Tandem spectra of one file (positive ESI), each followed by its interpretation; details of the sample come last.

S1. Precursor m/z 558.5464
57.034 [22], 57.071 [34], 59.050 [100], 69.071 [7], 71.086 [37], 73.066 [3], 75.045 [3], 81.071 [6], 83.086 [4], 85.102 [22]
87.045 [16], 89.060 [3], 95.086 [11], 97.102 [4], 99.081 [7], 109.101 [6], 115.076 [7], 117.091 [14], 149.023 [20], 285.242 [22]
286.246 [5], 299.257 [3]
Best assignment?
Fragments with one fitting formula: 117.091 C6H13O2+, 115.076 C6H11O2+, 109.101 C8H13+, 99.081 C6H11O+, 95.086 C7H11+, 87.045 C4H7O2+, 85.102 C6H13+, 81.071 C6H9+, 71.086 C5H11+, 69.071 C5H9+, 59.050 C3H7O+. Observed at 61.6 min.

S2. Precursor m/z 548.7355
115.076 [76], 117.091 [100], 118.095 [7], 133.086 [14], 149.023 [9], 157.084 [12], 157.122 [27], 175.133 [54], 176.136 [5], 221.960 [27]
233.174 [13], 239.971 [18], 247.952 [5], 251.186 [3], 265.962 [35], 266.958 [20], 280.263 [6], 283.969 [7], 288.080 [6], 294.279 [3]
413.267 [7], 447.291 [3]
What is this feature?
Fragments with one fitting formula: 117.091 C6H13O2+, 115.076 C6H11O2+. Observed at 61.6 min.

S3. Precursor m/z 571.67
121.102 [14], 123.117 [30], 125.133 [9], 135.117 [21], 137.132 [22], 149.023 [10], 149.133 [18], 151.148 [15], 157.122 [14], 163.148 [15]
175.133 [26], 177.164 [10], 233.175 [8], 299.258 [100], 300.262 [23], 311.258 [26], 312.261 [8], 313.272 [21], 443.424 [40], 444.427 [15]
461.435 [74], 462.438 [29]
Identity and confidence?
Fragments with one fitting formula: 151.148 C11H19+, 135.117 C10H15+, 125.133 C9H17+, 123.117 C9H15+, 121.102 C9H13+. Observed at 61.6 min.

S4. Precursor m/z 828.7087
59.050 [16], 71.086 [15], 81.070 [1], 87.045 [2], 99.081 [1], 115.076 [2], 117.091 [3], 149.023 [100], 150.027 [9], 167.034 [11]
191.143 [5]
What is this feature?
Fragments with one fitting formula: 71.086 C5H11+, 59.050 C3H7O+. Observed at 61.6 min.

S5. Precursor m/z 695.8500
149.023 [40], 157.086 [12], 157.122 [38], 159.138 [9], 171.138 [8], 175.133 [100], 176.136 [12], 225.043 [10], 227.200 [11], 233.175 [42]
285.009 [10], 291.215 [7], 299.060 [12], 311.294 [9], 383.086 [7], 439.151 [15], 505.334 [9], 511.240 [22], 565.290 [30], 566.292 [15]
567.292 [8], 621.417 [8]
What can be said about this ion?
Fragments with one fitting formula: 157.086 C8H13O3+. Observed at 61.6 min.

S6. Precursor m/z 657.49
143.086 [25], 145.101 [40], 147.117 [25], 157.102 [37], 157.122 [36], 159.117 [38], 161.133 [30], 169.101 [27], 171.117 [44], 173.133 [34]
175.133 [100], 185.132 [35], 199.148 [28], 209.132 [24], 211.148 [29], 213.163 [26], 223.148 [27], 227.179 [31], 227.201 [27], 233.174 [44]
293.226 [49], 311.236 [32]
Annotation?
Fragments with one fitting formula: 157.102 C12H13+. Observed at 61.6 min.

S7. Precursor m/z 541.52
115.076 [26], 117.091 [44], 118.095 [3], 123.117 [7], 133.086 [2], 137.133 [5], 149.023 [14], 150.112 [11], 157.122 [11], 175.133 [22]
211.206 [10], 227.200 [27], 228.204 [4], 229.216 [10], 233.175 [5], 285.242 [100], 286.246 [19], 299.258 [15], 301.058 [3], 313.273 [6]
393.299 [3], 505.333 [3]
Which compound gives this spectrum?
Fragments with one fitting formula: 137.133 C10H17+, 123.117 C9H15+, 117.091 C6H13O2+, 115.076 C6H11O2+. Observed at 61.6 min.

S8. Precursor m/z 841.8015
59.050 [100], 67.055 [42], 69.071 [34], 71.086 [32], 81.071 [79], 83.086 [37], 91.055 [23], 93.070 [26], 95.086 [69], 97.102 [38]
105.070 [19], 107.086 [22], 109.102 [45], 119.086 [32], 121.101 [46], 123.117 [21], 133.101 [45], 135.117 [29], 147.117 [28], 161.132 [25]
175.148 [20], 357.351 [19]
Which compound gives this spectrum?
Fragments with one fitting formula: 123.117 C9H15+, 121.101 C9H13+, 119.086 C9H11+, 109.102 C8H13+, 107.086 C8H11+, 105.070 C8H9+, 97.102 C7H13+, 95.086 C7H11+, 93.070 C7H9+, 91.055 C7H7+, 83.086 C6H11+, 81.071 C6H9+, 71.086 C5H11+, 69.071 C5H9+, 67.055 C5H7+, 59.050 C3H7O+. Commonly read as 91.055 (benzyl or tropylium), though other structures fit. Observed at 61.6 min.

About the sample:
Source: Theonella swinhoei
Acquired on: Q Exactive
Strain: yellow chemotype
Material: whole sponge
Project: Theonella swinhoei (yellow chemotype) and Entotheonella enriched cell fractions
